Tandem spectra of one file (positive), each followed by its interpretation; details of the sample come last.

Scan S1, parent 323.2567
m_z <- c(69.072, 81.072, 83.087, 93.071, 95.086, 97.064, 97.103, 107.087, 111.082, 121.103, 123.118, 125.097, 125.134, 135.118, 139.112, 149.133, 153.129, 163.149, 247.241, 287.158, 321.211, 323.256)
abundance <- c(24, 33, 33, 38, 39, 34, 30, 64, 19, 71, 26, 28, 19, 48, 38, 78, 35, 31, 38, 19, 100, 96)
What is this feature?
Best ion formula, uncertain: C18H36NaO3+. RT 428 s.
Peaks:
  83.087 C6H11+
  93.071 C7H9+
  95.086 C7H11+
  97.064 C6H9O+
  97.103 C7H13+
  107.087 C8H11+
  123.118 C9H15+
  125.097 C8H13O+
  125.134 C9H17+
  135.118 C10H15+
  139.112 C9H15O+
  149.133 C11H17+
  153.129 C10H17O+
  163.149 C12H19+
  323.256 precursor
Possible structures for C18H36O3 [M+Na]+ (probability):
  18-hydroxyoctadecanoic acid, O=C(O)CCCCCCCCCCCCCCCCCO, p=0.24
  10(S)-Hydroxyoctadecanoic acid, CCCCCCCCC(O)CCCCCCCCC(=O)O, p=0.11
  9-hydroxy-octadecanoate, CCCCCCCCCC(O)CCCCCCCC(=O)O, p=0.04
  11-Hydroxystearic acid, CCCCCCCC(O)CCCCCCCCCC(=O)O, p=0.04
  none of these, p=0.57

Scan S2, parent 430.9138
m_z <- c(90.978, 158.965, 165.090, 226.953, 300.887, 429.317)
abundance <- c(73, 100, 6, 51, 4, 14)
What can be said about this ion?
Reads as inorganic or metal-containing ion. RT 610 s.

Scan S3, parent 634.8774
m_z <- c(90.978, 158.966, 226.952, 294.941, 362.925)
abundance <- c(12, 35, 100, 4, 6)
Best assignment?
Reads as inorganic or metal-containing ion. RT 612 s.

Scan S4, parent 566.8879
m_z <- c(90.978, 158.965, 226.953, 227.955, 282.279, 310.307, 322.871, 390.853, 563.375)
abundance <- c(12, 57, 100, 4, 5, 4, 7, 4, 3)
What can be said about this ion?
Reads as inorganic or metal-containing ion. RT 576 s.

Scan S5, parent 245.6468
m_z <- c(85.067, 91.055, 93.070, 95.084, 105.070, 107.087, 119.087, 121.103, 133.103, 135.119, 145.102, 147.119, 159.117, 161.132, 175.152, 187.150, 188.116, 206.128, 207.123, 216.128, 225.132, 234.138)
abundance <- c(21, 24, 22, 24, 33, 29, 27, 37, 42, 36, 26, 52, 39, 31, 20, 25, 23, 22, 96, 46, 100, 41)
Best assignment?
Unassigned. RT 420 s.

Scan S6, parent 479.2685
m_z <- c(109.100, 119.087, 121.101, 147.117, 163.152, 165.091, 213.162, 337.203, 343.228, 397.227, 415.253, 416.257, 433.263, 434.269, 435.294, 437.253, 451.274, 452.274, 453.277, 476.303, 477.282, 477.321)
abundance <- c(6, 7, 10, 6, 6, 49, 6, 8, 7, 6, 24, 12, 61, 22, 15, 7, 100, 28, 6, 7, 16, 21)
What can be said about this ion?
Candidate ion formulas, none certain: C26H39O8+ 0.19. Mass differences fit CO to 451.274, CH2O2 to 433.263, CH2O2 + H2O to 415.253. Low-mass fragments fit 147.117 C11H15+, 121.101 C9H13+, 119.087 C9H11+. RT 411 s.

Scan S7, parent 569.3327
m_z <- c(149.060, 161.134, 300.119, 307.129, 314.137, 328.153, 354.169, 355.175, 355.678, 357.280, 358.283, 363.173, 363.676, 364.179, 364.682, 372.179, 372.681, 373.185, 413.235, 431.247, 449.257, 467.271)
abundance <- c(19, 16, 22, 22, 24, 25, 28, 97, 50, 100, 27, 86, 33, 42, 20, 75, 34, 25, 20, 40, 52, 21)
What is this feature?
Low-mass fragments fit 161.134 C12H17+. RT 358 s.

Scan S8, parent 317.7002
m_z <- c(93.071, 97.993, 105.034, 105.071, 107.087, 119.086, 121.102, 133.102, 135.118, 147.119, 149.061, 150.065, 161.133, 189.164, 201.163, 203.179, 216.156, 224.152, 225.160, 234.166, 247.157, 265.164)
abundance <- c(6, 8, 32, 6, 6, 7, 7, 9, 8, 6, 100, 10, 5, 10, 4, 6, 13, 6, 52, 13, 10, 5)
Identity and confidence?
Low-mass fragments fit 107.087 C8H11+, 105.071 C8H9+, 93.071 C7H9+. RT 400 s.

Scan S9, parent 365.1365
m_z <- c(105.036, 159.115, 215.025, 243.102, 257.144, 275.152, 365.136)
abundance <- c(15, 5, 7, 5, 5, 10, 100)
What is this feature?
Best ion formula, uncertain: C20H22NaO5+. A better scan would help confirm this. RT 423 s.

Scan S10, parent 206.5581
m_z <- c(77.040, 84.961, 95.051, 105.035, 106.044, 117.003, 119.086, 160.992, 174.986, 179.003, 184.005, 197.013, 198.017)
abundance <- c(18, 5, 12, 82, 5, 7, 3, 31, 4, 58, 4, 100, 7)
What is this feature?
No confident match or formula. RT 359 s.

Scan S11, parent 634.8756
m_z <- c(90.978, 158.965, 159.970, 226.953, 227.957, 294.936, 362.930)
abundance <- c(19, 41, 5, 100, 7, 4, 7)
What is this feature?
Reads as inorganic or metal-containing ion. RT 578 s.

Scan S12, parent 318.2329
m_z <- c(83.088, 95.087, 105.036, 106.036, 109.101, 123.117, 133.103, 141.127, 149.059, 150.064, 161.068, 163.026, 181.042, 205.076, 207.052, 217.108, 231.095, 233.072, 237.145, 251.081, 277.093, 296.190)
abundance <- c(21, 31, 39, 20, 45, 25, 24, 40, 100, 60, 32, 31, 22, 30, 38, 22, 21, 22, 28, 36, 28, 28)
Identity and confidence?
Low-mass fragments fit 123.117 C9H15+, 95.087 C7H11+. RT 440 s.

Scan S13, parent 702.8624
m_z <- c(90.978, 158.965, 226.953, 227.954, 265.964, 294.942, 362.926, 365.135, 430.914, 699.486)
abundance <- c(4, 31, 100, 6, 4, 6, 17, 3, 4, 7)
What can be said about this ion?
Likely salt cluster ion: C7H14O21P2Na9+. A better scan would help confirm this. RT 620 s.

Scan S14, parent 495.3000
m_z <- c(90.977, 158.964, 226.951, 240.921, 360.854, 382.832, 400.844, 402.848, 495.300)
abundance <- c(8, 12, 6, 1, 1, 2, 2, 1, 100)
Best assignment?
The ion is C29H45NaO3P+. Another ion of the same compound would help confirm this. RT 557 s.

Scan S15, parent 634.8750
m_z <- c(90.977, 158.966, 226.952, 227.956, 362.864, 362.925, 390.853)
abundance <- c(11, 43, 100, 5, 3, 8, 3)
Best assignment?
Reads as inorganic or metal-containing ion. RT 580 s.

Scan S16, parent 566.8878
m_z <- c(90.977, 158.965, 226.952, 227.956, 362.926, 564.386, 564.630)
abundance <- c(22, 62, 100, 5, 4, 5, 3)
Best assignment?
Reads as inorganic or metal-containing ion. RT 609 s.

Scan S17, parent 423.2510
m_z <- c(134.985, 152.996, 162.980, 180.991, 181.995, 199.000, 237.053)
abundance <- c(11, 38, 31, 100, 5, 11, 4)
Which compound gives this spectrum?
[M+H]+ of C20H39O7P; best candidate, uncertain: dibutyl 2-dibutoxyphosphorylbutanedioate, CCCCOC(=O)CC(C(=O)OCCCC)P(=O)(OCCCC)OCCCC. Class: Organic phosphonic acids and derivatives. RT 448 s.
Peaks:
  134.985 C3H4O4P+
  152.996 C3H6O5P+
  162.980 C4H4O5P+
  180.991 C4H6O6P+
  199.000 C4H8O7P+
Possible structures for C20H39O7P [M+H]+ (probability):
  dibutyl 2-dibutoxyphosphorylbutanedioate, CCCCOC(=O)CC(C(=O)OCCCC)P(=O)(OCCCC)OCCCC, p=0.64
  none of these, p=0.36

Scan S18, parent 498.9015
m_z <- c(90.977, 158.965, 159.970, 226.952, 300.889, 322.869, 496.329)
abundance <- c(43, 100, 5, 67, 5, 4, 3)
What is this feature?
Likely salt cluster ion: C7H3O10F6Na6+. RT 593 s.

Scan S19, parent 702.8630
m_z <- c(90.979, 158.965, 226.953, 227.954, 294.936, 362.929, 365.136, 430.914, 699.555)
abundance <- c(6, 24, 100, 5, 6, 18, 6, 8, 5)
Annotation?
Likely salt cluster ion: C7H14O21P2Na9+. A better scan would help confirm this. RT 582 s.

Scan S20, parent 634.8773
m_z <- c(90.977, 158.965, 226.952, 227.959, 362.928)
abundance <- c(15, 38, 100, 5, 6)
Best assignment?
Reads as inorganic or metal-containing ion. RT 618 s.

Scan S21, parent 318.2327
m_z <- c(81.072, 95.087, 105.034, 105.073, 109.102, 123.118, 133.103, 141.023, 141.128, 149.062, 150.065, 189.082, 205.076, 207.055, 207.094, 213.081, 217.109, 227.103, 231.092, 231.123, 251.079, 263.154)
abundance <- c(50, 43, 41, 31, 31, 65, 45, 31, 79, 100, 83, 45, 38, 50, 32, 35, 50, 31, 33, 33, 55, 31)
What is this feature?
Low-mass fragments fit 123.118 C9H15+, 109.102 C8H13+, 95.087 C7H11+. RT 442 s.

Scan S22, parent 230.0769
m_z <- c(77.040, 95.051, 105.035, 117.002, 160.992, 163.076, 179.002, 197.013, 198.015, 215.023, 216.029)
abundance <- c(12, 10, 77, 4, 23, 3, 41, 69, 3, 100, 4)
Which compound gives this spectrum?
Low-mass fragments fit 77.040 C6H5+. RT 407 s.

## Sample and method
Species: Homo sapiens
MS platform: impact
Method: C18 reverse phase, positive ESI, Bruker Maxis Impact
Clinical group: type 1 diabetes
Material: feces
Extract: methanol-water (1:1)
Study: SEED Grants - - Fecal
